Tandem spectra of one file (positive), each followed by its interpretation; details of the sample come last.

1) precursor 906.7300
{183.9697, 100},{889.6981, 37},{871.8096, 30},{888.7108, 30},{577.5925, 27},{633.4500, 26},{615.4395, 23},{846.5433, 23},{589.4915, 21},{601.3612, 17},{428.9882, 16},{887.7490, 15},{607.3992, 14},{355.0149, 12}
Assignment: Best ion formula, uncertain: C54H101NO7P+. This scan alone may not settle the call. Retention 1487 s.

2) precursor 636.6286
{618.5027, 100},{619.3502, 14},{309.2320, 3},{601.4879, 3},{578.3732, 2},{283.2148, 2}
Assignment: Best ion formula, uncertain: C41H82NO3+. Some main peaks are unassigned, so the spectrum may be mixed. Retention 1490 s.

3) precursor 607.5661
{267.2117, 100} = C20H27+,{249.2031, 24},{137.0323, 12},{551.2466, 11},{151.1584, 8},{325.3169, 6},{323.3610, 5},{193.2155, 5},{179.1262, 4},{165.2024, 4},{285.2140, 3},{153.1477, 3},{167.1530, 3},{589.5431, 3}
Assignment: Best ion formula, uncertain: C39H75O4+. (p = 0.71). Retention 1494 s.

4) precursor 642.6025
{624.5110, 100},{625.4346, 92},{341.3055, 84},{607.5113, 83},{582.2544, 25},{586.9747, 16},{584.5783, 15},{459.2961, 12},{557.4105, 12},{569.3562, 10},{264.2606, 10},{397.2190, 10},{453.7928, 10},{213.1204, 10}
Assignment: Best ion formula, uncertain: C39H80NO5+. Retention 1498 s.

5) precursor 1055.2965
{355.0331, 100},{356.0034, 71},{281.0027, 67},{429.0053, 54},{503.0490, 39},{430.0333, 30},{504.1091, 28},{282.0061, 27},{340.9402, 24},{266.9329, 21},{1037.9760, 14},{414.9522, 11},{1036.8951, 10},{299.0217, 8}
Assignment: Reads as siloxane background ion. This scan alone may not settle the call. (p = 0.93). Retention 1500 s.

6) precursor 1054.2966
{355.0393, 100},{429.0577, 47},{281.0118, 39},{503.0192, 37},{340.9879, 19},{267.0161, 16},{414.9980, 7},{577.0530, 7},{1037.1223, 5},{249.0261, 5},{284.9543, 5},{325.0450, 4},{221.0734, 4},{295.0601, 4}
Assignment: Reads as siloxane background ion. This scan alone may not settle the call. (p = 0.93). Retention 1501 s.

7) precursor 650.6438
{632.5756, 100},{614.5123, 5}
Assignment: Best ion formula, uncertain: C42H84NO3+. Some main peaks are unassigned, so the spectrum may be mixed. Retention 1506 s.

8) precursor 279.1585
{149.0235, 100} = C8H5O3+
Assignment: [M+H]+ of C16H22O4; a weak lead is Dibutyl phthalate, CCCCOC(=O)c1ccccc1C(=O)OCCCC or something close to it. Class: Benzene and substituted derivatives. (p = 0.52). Retention 1506 s.
Possible structures for C16H22O4 [M+H]+ (probability): Dibutyl phthalate, CCCCOC(=O)c1ccccc1C(=O)OCCCC 0.52; Diisobutyl phthalate, CC(C)COC(=O)c1ccccc1C(=O)OCC(C)C 0.07; MEHP, CCCCC(CC)COC(=O)c1ccccc1C(=O)O 0.05; something else 0.36

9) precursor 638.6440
{620.6344, 100} = C41H82NO2+ (H2O lost),{284.2952, 34} = C18H38NO+,{266.2846, 16} = C18H36N+,{354.3734, 16} = C23H48NO+,{302.3055, 8} = C18H40NO2+,{602.6242, 7} = C41H80NO+ (2 H2O lost),{283.2635, 6} = C18H35O2+,{311.2948, 6} = C20H39O2+
Assignment: Likely the lipid Cer 41:0;O2 (C41H83NO3, [M+H]+). (p = 0.82). Retention 1507 s.

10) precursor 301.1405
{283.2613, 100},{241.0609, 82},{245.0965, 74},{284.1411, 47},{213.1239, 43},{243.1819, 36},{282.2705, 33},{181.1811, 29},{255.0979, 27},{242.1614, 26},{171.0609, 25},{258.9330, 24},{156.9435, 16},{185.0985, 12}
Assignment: Best ion formula, uncertain: C16H22NaO4+. This scan alone may not settle the call. Some main peaks are unassigned, so the spectrum may be mixed. Retention 1509 s.

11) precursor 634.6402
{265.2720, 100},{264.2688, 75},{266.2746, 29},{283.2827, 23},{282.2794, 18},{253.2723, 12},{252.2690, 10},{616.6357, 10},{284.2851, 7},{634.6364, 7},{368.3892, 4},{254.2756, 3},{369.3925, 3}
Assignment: Best ion formula, uncertain: C42H82NO2+. The selected precursor is its M+2 isotope peak. Retention 1511 s.

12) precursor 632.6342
{614.5984, 100} = C42H78O2+•,{264.2722, 92},{602.5975, 17},{282.2799, 8} = C18H36NO+,{368.3965, 6},{252.2736, 3}
Assignment: Tentatively the lipid Cer 42:1;O2 (C42H83NO3, [M+H-H2O]+). This scan alone may not settle the call. (p = 0.67). Retention 1513 s.

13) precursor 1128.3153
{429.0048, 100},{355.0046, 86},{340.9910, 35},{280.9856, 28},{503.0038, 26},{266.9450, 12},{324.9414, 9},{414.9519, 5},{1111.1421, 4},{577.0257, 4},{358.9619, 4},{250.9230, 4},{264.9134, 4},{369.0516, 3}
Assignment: Reads as siloxane background ion. This scan alone may not settle the call. (p = 0.93). Retention 1516 s.

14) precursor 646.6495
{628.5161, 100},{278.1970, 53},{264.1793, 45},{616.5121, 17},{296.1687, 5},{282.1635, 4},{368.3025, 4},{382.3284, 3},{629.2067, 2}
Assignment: Ion formula C43H84NO2+; adduct and structure open. This scan alone may not settle the call. Some main peaks are unassigned, so the spectrum may be mixed. Retention 1522 s.

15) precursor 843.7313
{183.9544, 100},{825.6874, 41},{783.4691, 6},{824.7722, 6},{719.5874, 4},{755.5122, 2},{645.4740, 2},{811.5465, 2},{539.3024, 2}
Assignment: Ion formula C49H100N2O6P+; adduct and structure open. This scan alone may not settle the call. Retention 1525 s.

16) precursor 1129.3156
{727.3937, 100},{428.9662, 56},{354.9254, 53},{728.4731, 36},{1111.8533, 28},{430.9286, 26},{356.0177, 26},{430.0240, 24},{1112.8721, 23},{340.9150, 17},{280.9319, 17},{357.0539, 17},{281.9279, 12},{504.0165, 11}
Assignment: Reads as siloxane background ion. This scan alone may not settle the call. (p = 0.93). Retention 1527 s.

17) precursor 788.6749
{601.5044, 100} = C38H67NO4+•,{491.3796, 32},{545.4521, 29},{489.3948, 29} = C31H53O4+,{771.6578, 29},{184.0253, 9},{547.4532, 7},{573.4692, 6},{770.9221, 6},{753.5900, 6},{603.4927, 3},{476.3459, 2}
Assignment: Best ion formula, uncertain: C49H90NO6+. Class: Glycerolipids. (p = 0.83). Retention 1536 s.

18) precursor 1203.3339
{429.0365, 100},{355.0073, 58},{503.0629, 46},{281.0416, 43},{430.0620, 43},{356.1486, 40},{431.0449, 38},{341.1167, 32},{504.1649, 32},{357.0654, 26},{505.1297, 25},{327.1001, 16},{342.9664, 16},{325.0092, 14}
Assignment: Reads as siloxane background ion. This scan alone may not settle the call. (p = 0.93). Retention 1538 s.

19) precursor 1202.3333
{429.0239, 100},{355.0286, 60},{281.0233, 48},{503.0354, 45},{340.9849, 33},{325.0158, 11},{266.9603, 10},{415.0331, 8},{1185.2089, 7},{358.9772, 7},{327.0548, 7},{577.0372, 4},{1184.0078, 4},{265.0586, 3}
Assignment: Reads as siloxane background ion. This scan alone may not settle the call. (p = 0.93). Retention 1539 s.

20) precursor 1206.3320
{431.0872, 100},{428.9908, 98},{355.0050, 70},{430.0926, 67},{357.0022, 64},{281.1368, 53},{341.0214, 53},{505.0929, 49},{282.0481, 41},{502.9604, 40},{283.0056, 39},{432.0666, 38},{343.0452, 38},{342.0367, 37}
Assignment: Reads as siloxane background ion. This scan alone may not settle the call. (p = 0.93). Retention 1541 s.

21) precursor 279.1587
{149.0234, 100} = C8H5O3+,{279.1567, 2} = C16H23O4+ (precursor)
Assignment: [M+H]+ of C16H22O4; a weak lead is Dibutyl phthalate, CCCCOC(=O)c1ccccc1C(=O)OCCCC or something close to it. Class: Benzene and substituted derivatives. (p = 0.52). Retention 1541 s.
Possible structures for C16H22O4 [M+H]+ (probability): Dibutyl phthalate, CCCCOC(=O)c1ccccc1C(=O)OCCCC 0.52; Diisobutyl phthalate, CC(C)COC(=O)c1ccccc1C(=O)OCC(C)C 0.07; MEHP, CCCCC(CC)COC(=O)c1ccccc1C(=O)O 0.05; something else 0.36

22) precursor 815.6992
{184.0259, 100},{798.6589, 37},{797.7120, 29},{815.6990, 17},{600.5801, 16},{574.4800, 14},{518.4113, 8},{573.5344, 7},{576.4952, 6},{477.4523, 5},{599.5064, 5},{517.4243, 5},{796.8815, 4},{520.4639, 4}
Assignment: Best ion formula, uncertain: C47H96N2O6P+. Retention 1542 s.

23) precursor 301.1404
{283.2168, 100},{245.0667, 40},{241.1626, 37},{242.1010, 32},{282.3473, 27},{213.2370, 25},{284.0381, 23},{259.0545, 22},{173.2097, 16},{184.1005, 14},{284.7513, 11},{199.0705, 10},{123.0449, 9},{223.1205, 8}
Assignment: Best ion formula, uncertain: C16H22NaO4+. This scan alone may not settle the call. Some main peaks are unassigned, so the spectrum may be mixed. Retention 1547 s.

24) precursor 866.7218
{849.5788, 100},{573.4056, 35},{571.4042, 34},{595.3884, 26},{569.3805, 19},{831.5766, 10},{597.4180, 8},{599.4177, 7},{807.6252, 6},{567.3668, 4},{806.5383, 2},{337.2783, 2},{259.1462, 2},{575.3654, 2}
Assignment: Best ion formula, uncertain: C55H96NO6+. Some main peaks are unassigned, so the spectrum may be mixed. Retention 1549 s.

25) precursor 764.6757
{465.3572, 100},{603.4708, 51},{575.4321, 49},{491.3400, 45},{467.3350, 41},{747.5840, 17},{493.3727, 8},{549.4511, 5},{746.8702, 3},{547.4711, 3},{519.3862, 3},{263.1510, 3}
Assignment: Likely formula C47H86O6 ([M+NH4]+, ion C47H90NO6+). Some main peaks are unassigned, so the spectrum may be mixed. Retention 1554 s.

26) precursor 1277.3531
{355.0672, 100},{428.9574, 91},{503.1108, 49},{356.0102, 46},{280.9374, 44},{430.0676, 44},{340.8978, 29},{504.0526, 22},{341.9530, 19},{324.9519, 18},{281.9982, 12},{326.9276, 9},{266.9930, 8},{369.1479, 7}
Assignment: Reads as siloxane background ion. This scan alone may not settle the call. (p = 0.93). Retention 1557 s.

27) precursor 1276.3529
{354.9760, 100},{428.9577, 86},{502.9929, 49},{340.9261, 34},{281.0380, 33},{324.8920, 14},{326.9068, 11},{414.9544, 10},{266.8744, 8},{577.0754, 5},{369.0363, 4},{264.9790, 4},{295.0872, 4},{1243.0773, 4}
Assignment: Reads as siloxane background ion. This scan alone may not settle the call. (p = 0.93). Retention 1557 s.

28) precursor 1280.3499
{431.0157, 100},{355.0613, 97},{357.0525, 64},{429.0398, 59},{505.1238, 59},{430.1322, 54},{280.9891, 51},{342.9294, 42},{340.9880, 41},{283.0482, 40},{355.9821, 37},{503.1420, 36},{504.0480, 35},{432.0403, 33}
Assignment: Reads as siloxane background ion. This scan alone may not settle the call. (p = 0.93). Retention 1559 s.

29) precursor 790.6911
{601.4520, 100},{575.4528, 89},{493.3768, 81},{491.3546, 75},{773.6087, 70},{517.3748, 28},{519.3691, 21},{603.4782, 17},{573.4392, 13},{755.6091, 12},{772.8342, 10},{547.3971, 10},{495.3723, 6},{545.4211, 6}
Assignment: Ion formula C49H92NO6+; adduct and structure open. This scan alone may not settle the call. Some main peaks are unassigned, so the spectrum may be mixed. Retention 1560 s.

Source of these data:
Sample origin: Homo sapiens
Mass spectrometer: LTQ Velos ETD
Sample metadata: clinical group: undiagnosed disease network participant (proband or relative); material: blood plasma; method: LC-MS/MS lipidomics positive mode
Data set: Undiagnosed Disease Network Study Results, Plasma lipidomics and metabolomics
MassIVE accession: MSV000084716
